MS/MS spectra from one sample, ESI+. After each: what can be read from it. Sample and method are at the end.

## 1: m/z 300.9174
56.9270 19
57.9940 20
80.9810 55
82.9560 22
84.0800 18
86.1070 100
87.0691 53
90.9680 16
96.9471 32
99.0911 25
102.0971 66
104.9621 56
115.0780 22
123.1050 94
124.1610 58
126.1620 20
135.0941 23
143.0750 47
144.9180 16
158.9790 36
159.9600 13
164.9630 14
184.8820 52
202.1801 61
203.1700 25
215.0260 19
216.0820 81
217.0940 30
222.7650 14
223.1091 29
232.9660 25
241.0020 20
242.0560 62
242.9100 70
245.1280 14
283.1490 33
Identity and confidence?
Unassigned. RT 8.9 min.

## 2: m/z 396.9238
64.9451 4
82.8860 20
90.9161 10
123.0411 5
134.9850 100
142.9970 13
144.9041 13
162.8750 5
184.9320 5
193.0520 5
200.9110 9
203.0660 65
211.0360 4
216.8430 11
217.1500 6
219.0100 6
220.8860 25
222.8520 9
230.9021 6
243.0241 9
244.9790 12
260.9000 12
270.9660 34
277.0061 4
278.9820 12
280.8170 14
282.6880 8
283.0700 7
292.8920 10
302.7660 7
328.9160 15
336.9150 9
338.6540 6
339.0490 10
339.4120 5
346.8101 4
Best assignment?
Likely inorganic or metal-containing ion. Confidence 0.65. RT 8.9 min.

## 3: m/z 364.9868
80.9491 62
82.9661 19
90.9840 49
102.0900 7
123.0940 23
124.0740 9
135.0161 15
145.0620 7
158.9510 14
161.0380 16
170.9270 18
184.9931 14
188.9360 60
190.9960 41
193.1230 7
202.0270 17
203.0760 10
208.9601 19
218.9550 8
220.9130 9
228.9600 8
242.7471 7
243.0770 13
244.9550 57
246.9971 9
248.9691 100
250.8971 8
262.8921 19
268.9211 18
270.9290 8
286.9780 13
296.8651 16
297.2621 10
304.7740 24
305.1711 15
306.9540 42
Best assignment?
Likely inorganic or metal-containing ion. Confidence 0.65. RT 8.9 min.

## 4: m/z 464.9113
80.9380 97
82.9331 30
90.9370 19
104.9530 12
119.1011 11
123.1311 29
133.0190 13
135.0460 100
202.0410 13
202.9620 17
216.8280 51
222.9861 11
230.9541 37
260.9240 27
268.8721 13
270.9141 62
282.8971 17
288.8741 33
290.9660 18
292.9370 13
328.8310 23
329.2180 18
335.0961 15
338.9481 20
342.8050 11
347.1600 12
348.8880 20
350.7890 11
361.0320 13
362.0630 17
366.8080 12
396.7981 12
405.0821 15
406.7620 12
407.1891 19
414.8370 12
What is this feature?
Likely inorganic or metal-containing ion. Confidence 0.65. RT 8.9 min.

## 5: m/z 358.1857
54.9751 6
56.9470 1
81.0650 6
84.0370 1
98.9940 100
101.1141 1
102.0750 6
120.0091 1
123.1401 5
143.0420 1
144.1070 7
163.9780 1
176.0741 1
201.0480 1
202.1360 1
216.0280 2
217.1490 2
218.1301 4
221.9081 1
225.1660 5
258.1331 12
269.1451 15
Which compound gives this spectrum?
Best ion formula, uncertain: C17H28NO7+. A better scan would help confirm this. Confidence 0.77. RT 8.9 min.
Assigned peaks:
- 258.1331: C12H20NO5+

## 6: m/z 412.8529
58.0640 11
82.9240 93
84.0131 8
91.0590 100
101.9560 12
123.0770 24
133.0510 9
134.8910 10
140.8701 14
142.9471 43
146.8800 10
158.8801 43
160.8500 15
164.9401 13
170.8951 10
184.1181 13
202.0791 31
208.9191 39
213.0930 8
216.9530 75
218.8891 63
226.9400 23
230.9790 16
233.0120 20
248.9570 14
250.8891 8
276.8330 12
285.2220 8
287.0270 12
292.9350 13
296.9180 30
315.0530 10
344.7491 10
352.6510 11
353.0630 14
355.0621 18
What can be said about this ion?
Likely inorganic or metal-containing ion. Confidence 0.65. RT 8.9 min.

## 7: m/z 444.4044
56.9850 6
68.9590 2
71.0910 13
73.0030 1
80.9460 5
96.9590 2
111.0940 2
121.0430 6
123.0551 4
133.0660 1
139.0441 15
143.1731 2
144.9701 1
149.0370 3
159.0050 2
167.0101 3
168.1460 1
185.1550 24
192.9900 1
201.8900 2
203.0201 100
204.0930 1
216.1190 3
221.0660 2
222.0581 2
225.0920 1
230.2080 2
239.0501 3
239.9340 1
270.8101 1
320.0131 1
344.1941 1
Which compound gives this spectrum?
Best ion formula, uncertain: C26H54NO4+. RT 8.9 min.

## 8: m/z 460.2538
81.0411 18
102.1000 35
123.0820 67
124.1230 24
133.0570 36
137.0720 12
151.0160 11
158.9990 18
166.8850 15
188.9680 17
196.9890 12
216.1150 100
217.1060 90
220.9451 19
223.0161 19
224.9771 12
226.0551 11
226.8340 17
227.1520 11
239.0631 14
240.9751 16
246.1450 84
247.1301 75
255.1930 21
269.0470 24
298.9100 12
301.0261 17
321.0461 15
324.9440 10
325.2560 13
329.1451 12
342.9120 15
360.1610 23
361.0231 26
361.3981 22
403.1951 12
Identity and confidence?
Best ion formula, uncertain: C22H38NO9+. Much of the strong signal is not assigned to this ion. RT 8.9 min.

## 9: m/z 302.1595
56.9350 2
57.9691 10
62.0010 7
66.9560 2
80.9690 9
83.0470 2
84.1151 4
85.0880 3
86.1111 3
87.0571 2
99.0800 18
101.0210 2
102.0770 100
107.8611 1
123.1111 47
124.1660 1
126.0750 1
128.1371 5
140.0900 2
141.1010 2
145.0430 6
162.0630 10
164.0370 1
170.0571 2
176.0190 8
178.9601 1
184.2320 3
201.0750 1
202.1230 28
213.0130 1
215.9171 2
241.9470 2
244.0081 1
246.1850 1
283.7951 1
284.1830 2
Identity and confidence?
Precursor loses C8H13NO5 to 99.0800. RT 8.9 min.

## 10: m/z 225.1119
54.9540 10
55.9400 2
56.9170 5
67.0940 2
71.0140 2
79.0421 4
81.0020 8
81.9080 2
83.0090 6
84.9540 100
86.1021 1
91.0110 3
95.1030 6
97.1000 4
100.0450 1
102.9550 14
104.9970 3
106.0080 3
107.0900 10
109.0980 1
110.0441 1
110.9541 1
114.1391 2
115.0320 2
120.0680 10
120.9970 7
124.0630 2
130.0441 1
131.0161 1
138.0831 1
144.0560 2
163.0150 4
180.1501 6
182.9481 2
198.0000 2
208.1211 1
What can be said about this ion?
Composition C12H17O4+; not identified further. A better scan would help confirm this. Much of the strong signal is not assigned to this ion. RT 8.9 min.

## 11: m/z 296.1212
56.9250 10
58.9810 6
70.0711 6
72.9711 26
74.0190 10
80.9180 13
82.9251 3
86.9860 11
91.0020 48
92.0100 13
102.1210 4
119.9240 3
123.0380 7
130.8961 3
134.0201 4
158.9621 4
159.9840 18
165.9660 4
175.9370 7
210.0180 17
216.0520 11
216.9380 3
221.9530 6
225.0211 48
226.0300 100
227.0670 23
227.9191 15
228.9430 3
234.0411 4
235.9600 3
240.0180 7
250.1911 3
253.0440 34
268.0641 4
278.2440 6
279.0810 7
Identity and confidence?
Best ion formula, uncertain: C17H18N3S+. A better scan would help confirm this. Much of the strong signal is not assigned to this ion. RT 8.9 min.

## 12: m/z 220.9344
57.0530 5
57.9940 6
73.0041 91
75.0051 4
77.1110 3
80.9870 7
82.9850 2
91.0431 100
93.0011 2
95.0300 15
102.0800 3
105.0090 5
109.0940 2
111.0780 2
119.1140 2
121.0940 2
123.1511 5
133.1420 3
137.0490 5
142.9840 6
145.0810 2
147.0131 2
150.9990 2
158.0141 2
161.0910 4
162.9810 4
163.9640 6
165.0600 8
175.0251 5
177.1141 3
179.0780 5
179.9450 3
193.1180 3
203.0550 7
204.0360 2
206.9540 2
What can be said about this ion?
Likely siloxane background ion. A better scan would help confirm this. Confidence 0.93. RT 8.9 min.

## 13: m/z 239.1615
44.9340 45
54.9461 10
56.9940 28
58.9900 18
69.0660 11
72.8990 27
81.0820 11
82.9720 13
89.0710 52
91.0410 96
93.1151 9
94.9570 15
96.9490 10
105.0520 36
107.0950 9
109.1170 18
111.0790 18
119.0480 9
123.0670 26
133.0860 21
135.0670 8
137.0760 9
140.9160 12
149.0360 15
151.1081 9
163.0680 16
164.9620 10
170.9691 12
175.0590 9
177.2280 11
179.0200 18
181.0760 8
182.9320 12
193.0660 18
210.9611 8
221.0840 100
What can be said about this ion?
No confident match or formula. RT 8.9 min.

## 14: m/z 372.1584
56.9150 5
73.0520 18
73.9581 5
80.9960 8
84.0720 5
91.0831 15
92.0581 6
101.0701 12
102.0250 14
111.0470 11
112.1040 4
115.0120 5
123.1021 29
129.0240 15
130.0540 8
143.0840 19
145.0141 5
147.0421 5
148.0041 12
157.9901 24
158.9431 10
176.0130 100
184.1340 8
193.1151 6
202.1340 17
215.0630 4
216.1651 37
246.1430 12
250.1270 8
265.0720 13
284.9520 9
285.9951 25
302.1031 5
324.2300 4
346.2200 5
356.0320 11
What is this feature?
Composition C19H23ClN5O+; not identified further. A better scan would help confirm this. RT 8.9 min.

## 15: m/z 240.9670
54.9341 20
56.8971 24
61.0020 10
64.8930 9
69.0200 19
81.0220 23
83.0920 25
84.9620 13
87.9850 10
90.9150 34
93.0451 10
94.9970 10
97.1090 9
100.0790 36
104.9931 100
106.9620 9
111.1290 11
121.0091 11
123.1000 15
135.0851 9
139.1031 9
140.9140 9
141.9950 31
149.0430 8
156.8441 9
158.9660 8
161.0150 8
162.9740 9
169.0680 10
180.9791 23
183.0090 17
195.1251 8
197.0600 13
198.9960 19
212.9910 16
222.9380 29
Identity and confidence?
Reads as salt cluster ion (C4H3O4F3Na3+). A better scan would help confirm this. Confidence 0.95. RT 8.9 min.

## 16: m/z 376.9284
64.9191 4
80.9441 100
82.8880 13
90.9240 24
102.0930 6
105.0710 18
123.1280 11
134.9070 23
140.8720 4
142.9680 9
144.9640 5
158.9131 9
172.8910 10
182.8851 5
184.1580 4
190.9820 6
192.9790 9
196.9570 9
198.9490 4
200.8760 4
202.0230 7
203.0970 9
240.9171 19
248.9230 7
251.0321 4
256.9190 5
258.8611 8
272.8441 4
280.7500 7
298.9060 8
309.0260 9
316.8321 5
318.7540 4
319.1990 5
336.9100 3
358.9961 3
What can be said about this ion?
Likely inorganic or metal-containing ion. Confidence 0.65. RT 8.9 min.

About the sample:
Species: Homo sapiens
Mass spectrometer: Orbitrap Eclipse
Method: MS/MS in quadrupole linear ion trap
Material: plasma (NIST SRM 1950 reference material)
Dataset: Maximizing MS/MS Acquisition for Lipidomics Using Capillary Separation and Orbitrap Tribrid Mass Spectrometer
Keywords: lipidomics, nanoLC, tribrid instrument
MassIVE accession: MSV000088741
